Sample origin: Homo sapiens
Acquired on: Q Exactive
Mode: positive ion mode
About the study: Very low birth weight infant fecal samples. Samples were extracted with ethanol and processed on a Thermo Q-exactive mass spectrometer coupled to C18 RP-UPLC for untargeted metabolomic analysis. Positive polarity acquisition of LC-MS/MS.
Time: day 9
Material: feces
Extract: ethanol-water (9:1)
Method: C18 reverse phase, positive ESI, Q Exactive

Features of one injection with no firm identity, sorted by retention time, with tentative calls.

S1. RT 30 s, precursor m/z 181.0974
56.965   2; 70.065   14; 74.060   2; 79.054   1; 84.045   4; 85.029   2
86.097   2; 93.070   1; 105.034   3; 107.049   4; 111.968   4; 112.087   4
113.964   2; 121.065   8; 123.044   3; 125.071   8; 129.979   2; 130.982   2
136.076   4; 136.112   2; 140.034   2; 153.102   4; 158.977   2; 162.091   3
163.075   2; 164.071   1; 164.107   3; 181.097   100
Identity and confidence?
Tentative composition C9H13N2O2+. May be an in-source fragment.

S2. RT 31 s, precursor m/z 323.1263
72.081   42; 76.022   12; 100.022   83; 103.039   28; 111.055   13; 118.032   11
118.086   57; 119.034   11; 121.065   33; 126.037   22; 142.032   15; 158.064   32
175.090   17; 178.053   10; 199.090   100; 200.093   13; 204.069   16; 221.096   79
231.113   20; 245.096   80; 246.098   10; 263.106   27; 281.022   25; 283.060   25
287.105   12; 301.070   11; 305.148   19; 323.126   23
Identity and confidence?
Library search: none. Ranked ion formulas (unconfirmed): C12H23N2O6S+ 0.13. Mass differences fit 2 H2O to 287.105, C2H4O2 to 263.106. By mass alone: 118.086 C5H12NO2+, 111.055 C5H7N2O+, 103.039 C4H7O3+, 72.081 C4H10N+.

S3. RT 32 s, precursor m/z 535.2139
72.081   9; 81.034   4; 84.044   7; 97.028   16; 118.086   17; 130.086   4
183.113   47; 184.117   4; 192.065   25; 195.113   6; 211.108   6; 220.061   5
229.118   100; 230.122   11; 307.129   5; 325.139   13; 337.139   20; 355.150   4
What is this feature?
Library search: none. No formula scored well. By mass alone: 118.086 C5H12NO2+, 84.044 C4H6NO+, 72.081 C4H10N+.
